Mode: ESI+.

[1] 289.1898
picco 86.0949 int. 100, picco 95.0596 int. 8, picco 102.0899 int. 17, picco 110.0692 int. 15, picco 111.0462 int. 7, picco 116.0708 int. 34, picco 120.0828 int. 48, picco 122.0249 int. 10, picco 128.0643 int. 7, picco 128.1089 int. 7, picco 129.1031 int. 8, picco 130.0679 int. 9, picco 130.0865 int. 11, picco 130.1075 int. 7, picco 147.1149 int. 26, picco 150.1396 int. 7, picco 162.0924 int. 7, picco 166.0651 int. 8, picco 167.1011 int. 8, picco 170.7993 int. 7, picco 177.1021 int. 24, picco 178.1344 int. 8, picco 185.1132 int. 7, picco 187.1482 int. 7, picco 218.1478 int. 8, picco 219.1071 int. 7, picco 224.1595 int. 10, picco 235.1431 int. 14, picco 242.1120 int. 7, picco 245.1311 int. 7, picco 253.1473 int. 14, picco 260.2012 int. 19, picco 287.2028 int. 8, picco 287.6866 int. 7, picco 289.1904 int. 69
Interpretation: Tentative formulas, best first: C12H25N4O4+ (75% of fragment height). Small ions: 116.0708 C5H10NO2+, 111.0462 C6H7O2+, 86.0949 C5H12N+. Often a marker: 86.0949 (leucine or isoleucine immonium); isomers are possible. It comes off at 183 s.

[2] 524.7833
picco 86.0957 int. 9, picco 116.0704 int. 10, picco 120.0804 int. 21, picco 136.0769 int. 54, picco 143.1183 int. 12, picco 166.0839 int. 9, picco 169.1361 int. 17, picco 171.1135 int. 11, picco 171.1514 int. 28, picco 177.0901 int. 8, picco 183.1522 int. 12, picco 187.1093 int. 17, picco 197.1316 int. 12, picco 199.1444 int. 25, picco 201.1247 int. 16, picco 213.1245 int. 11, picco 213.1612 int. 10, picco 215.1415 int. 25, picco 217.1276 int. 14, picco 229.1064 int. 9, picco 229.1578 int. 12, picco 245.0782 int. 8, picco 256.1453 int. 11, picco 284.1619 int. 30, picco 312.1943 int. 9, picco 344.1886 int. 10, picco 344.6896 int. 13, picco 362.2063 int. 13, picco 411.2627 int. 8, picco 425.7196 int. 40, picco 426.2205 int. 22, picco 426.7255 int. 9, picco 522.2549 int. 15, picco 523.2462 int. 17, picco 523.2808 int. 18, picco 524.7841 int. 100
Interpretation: Small ions: 169.1361 C9H17N2O+, 116.0704 C5H10NO2+, 86.0957 C5H12N+. Often a marker: 86.0957 (leucine or isoleucine immonium); isomers are possible. It comes off at 186 s.

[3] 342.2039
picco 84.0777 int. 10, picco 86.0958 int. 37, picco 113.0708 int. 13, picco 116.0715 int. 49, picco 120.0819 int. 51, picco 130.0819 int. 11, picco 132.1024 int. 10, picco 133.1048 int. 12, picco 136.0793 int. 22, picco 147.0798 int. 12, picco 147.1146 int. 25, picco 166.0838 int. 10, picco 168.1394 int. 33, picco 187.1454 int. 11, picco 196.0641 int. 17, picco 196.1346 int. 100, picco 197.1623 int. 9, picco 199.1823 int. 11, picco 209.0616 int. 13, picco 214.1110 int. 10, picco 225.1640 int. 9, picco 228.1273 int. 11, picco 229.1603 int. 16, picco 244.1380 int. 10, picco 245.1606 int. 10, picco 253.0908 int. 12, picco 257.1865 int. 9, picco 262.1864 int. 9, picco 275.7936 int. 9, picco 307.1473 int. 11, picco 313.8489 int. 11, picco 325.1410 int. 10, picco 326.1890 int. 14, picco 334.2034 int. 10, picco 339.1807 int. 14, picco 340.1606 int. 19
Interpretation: Tentative formulas, best first: C16H28N3O5+ (71% of fragment height). Small ions: 116.0715 C5H10NO2+, 86.0958 C5H12N+. Often a marker: 86.0958 (leucine or isoleucine immonium); isomers are possible. It comes off at 188 s.

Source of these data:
Source: Mus musculus
Instrument: maXis
Study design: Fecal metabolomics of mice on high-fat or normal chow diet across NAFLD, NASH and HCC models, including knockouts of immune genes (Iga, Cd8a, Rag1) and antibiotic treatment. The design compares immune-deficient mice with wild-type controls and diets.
Sample metadata: antibiotics: none; strain: C57Bl/6; time: 6 months; health: NASH, obese, no b or t cells; method: reverse phase C18, ESI positive, maXis Impact HD; extract: ethanol-water (9:1); material: feces; treatment: high-fat diet
Dataset: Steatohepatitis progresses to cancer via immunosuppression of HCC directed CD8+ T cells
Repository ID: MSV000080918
